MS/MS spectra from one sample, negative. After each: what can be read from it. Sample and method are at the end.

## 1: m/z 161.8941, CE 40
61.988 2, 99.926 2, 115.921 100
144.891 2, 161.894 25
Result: Reads as inorganic or metal-containing ion. Estimated probability 0.80. The spectrum may be mixed. tR 23.6 min.

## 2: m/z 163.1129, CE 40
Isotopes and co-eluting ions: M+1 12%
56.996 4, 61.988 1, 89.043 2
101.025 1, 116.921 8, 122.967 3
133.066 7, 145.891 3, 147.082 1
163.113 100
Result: Ion formula C11H15O-; adduct and structure open. tR 23.7 min.

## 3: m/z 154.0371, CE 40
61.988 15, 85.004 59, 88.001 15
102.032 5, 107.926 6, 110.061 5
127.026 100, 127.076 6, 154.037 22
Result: Mass differences fit HCN to 127.026. The spectrum may be mixed. tR 23.7 min.

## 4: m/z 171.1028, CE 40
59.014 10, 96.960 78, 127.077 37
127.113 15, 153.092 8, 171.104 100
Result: Tentative composition C9H15O3-. The spectrum may be mixed. tR 23.7 min.

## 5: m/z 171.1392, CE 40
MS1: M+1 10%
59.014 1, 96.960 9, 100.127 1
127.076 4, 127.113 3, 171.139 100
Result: Ion C10H19O2-, likely [M-H]- of C10H20O2; structure open. tR 23.7 min.

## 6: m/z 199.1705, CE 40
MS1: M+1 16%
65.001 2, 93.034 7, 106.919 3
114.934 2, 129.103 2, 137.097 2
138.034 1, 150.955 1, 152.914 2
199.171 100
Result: Ion C12H23O2-, likely [M-H]- of C12H24O2; structure open. tR 23.7 min.

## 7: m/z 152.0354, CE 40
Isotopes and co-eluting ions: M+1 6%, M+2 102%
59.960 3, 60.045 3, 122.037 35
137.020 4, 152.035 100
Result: Ion C7H6NO3-, likely [M-H]- of C7H7NO3; structure open. tR 23.7 min.

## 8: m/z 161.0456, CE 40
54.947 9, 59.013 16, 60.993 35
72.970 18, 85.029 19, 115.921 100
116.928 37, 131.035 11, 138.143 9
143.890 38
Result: Tentative composition C6H9O5-. The spectrum may be mixed. tR 23.6 min.

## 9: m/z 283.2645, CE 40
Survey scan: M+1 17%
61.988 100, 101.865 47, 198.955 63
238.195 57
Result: Ion formula C18H35O2-; adduct and structure open. Much of the strong signal is not assigned to this ion. tR 23.6 min.

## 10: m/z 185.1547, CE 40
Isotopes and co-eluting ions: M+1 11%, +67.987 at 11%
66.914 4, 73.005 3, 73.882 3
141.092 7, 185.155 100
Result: Ion C11H21O2-, likely [M-H]- of C11H22O2; structure open. tR 23.6 min.

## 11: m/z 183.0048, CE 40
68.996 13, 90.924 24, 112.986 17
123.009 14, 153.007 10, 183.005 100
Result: Ion C6H3N2O5-, likely [M-H]- of C6H4N2O5; structure open. The spectrum may be mixed. tR 23.7 min.

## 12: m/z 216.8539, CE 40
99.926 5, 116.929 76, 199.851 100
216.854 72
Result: Reads as inorganic or metal-containing ion. Estimated probability 0.80. tR 23.7 min.

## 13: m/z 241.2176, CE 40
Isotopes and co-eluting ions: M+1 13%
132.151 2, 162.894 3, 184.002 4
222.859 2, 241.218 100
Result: Tentative composition C15H29O2-. tR 23.7 min.

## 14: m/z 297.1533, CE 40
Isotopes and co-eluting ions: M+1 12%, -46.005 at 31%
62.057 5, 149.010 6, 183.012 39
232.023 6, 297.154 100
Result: Ion formula C16H25O3S-; adduct and structure open. Likely class: Benzene and substituted derivatives. A better scan would help confirm this. Estimated probability 0.95. tR 23.6 min.
Assigned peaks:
297.154 precursor
183.012 C8H7O3S- (C8H18 lost)

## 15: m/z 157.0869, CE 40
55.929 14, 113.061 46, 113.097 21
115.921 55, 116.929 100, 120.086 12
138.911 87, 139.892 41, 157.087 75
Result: Ion C8H13O3-, likely [M-H]- of C8H14O3; structure open. The spectrum may be mixed. tR 23.6 min.

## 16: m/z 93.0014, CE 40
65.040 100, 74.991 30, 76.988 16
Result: Tentative composition C2H5O2S-. Another ion of the same compound would help confirm this. The spectrum may be mixed. tR 23.7 min.

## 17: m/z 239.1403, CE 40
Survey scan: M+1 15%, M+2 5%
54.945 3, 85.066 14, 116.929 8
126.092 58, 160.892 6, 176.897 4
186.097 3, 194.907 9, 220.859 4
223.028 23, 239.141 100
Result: Tentative composition C12H19N2O3-. Estimated probability 0.62. tR 23.7 min.
Assigned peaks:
239.141 precursor
126.092 C7H12NO- (C5H7NO2 lost)
85.066 C5H9O- (C7H10N2O2 lost)

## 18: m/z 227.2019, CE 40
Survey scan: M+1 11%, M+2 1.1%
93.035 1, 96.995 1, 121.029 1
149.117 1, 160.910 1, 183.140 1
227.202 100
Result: Ion formula C14H27O2-; adduct and structure open. tR 23.6 min.

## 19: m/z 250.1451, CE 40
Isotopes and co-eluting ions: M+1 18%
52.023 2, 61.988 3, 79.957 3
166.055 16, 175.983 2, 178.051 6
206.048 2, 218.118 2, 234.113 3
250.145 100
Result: Tentative composition C14H20NO3-. tR 23.6 min.

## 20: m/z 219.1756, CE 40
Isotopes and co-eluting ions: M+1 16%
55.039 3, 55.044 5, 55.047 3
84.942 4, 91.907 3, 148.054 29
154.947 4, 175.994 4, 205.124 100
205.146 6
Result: Tentative composition C15H23O-. Much of the strong signal is not assigned to this ion. tR 23.7 min.

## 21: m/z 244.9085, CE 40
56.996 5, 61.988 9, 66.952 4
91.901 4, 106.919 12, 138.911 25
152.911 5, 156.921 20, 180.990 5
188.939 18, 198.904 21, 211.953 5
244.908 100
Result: Reads as inorganic or metal-containing ion. Estimated probability 0.80. The spectrum may be mixed. tR 23.6 min.

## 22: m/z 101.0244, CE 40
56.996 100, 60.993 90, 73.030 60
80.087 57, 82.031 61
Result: Ion formula C4H5O3-; adduct and structure open. The spectrum may be mixed. tR 23.7 min.

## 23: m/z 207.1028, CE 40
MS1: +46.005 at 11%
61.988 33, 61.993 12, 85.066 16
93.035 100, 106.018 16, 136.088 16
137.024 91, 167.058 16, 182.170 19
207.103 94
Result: Unassigned. tR 23.7 min.

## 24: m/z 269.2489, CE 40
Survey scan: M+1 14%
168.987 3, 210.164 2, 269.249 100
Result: Tentative composition C17H33O2-. A better scan would help confirm this. tR 23.6 min.

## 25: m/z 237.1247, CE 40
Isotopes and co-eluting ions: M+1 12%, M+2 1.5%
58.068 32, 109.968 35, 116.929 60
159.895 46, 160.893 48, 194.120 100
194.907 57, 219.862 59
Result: Ion C12H17N2O3-, likely [M-H]- of C12H18N2O3; structure open. Much of the strong signal is not assigned to this ion. tR 23.6 min.

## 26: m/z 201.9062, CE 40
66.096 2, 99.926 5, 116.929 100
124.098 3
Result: Reads as inorganic or metal-containing ion. Estimated probability 0.65. tR 23.7 min.

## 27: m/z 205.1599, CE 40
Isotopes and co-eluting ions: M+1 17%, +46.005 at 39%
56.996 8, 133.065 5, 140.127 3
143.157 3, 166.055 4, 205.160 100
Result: Tentative composition C14H21O-. tR 23.7 min.

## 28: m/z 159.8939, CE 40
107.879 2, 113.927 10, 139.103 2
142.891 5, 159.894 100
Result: Reads as inorganic or metal-containing ion. Estimated probability 0.65. tR 23.7 min.

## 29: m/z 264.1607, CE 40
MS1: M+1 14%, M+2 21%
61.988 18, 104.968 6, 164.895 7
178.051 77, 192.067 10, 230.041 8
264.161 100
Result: Tentative composition C15H22NO3-. Estimated probability 0.68. tR 23.6 min.
Assigned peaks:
264.161 precursor
192.067 C10H10NO3- (C5H12 lost)
178.051 C9H8NO3- (C6H14 lost)

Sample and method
Instrument: Thermo Q Exactive HF-X Orbitrap
Preparation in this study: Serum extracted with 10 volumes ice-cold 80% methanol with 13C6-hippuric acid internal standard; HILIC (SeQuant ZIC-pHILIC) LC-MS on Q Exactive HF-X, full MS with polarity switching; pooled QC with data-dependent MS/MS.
Sample: method: negative ion data-dependent MS/MS; run type: pooled QC; material: Blood (serum); chromatography: HILIC; SeQuant ZIC- pHILIC (150 x 2.1mm,5um)
Data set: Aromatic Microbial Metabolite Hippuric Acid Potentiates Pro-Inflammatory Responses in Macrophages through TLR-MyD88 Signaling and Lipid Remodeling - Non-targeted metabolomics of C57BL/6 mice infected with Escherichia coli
